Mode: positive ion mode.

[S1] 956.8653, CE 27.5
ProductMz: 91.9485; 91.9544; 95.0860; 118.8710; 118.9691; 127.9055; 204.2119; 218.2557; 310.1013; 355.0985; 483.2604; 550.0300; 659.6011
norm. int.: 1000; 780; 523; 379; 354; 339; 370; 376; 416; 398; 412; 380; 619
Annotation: Tentative composition C61H114NO6+. Much of the strong signal is not assigned to this ion. Retention time: 1309 s.

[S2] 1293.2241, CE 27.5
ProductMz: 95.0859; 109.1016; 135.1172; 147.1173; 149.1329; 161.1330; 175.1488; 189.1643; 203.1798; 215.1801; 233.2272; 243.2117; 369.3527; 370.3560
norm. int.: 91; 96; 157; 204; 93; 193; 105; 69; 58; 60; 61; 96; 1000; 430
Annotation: Small ions: 161.1330 C12H17+, 149.1329 C11H17+, 147.1173 C11H15+, 135.1172 C10H15+, 109.1016 C8H13+. Retention time: 1311 s.

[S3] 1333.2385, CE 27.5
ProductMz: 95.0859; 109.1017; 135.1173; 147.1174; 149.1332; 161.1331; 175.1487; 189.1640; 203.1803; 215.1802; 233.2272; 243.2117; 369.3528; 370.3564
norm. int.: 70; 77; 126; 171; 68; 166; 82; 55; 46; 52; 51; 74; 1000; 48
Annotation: Small ions: 161.1331 C12H17+, 147.1174 C11H15+, 135.1173 C10H15+, 109.1017 C8H13+, 95.0859 C7H11+. The spectrum may be mixed. Retention time: 1311 s.

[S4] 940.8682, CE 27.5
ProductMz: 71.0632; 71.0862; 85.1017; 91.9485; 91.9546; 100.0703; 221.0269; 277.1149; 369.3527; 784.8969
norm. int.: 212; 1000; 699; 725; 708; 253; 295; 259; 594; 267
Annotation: Tentative composition C61H114NO5+. Another ion of the same compound would help confirm this. Retention time: 1312 s.

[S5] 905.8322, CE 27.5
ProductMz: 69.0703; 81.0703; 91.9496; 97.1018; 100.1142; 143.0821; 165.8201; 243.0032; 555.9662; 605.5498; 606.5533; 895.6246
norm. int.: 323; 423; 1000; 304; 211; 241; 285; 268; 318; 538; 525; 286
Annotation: Composition C57H110NO6+; not identified further. What was isolated is the M+1 isotope of that ion. Retention time: 1309 s.

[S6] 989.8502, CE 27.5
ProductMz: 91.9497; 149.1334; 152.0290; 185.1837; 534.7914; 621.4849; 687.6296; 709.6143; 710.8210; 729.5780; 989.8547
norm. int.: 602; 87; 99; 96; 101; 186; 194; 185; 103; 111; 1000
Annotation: Composition C63H114NaO6+; not identified further. Another ion of the same compound would help confirm this. Retention time: 1311 s.

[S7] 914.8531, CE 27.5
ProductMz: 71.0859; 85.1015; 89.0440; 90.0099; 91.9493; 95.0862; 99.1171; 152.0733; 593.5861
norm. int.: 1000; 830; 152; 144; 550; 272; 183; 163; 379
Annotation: Tentative composition C59H112NO5+. Retention time: 1308 s.

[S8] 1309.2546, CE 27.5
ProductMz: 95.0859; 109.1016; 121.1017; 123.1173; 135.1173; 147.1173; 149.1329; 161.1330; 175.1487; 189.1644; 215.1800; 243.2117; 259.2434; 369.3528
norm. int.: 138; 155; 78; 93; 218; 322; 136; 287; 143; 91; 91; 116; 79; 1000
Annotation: Small ions: 161.1330 C12H17+, 147.1173 C11H15+, 135.1173 C10H15+, 109.1016 C8H13+, 95.0859 C7H11+. Retention time: 1311 s.

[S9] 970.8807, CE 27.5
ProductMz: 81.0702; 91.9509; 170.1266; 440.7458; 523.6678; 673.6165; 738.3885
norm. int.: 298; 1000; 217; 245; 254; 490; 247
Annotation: Tentative composition C62H116NO6+. Much of the strong signal is not assigned to this ion. Retention time: 1309 s.

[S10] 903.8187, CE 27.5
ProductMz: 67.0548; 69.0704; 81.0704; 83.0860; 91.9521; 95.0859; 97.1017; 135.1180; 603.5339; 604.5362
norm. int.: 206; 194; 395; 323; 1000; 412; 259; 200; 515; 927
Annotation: Composition C57H108NO6+; not identified further. What was isolated is the M+1 isotope of that ion. Retention time: 1309 s.

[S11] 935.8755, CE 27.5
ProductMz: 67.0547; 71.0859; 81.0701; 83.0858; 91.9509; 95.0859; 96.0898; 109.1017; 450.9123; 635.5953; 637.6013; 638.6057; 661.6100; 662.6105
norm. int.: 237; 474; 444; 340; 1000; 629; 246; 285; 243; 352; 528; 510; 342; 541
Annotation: Composition C58H115N2O6+; not identified further. Another ion of the same compound would help confirm this. Retention time: 1308 s.

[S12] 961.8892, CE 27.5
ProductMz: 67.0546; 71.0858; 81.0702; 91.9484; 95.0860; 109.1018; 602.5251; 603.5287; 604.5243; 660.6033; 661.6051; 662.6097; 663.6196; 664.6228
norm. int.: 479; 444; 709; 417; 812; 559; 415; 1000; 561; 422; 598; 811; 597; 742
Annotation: Tentative composition C60H117N2O6+. Another ion of the same compound would help confirm this. Retention time: 1308 s.

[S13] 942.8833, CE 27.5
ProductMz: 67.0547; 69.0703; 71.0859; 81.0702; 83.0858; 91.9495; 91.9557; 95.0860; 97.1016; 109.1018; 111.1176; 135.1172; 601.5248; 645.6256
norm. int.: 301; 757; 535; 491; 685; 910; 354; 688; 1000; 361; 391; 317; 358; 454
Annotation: Tentative composition C61H116NO5+. Another ion of the same compound would help confirm this. Retention time: 1311 s.

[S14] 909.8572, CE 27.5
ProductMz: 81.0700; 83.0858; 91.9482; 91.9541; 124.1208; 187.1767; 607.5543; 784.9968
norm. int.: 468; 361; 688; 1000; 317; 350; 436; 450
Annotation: Tentative composition C56H113N2O6+. Another ion of the same compound would help confirm this. Much of the strong signal is not assigned to this ion. Retention time: 1309 s.

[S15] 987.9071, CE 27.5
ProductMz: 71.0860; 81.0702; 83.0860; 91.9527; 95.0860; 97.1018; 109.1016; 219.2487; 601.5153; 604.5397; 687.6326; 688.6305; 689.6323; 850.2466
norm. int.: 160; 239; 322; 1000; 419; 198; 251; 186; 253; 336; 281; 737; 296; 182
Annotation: Composition C63H120NO6+; not identified further. What was isolated is the M+1 isotope of that ion. Retention time: 1312 s.

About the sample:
Species: Mus musculus
Instrument: Thermo Q Exactive Orbitrap
Material: blood plasma
Treatment: vehicle
Medium: high-fat diet
Sample metadata: diet: HFD; chromatography: Reversed phase; Thermo Acclaim C30 (150 x 2.1mm,3um); sample source: Plasma
Project: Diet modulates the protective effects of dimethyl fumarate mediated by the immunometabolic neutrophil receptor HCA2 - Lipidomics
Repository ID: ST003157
